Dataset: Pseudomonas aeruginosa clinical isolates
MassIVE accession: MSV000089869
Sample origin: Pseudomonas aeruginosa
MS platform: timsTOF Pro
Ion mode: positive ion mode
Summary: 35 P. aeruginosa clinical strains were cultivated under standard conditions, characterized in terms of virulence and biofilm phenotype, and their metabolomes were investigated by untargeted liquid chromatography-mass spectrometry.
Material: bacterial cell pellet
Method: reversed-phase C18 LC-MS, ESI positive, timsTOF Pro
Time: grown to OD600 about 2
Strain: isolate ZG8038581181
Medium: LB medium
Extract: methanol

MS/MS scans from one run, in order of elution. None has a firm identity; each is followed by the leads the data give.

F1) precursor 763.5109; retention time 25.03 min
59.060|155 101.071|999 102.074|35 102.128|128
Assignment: Low-mass fragments fit 102.128 C6H16N+, 101.071 C4H9N2O+, 59.060 C2H7N2+. No confident formula. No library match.

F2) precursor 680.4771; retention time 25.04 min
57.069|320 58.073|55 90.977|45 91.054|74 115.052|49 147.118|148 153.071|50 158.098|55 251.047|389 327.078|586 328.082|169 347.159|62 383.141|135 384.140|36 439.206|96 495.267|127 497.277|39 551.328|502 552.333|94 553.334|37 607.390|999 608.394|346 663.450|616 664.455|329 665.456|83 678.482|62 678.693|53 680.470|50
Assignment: Tentative composition C42H67NO4P+. This ion alone may not settle the call.
Peak assignments: 57.069 C4H9+; 91.054 C7H7+; 251.047 C12H12O4P+; 327.078 C18H16O4P+; 383.141 C22H24O4P+; 495.267 C30H40O4P+; 551.328 C34H48O4P+; 607.390 C38H56O4P+ (C4H11N lost)

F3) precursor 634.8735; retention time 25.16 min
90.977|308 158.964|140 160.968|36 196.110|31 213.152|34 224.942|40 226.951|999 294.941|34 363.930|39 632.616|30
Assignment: Likely inorganic or metal-containing ion.
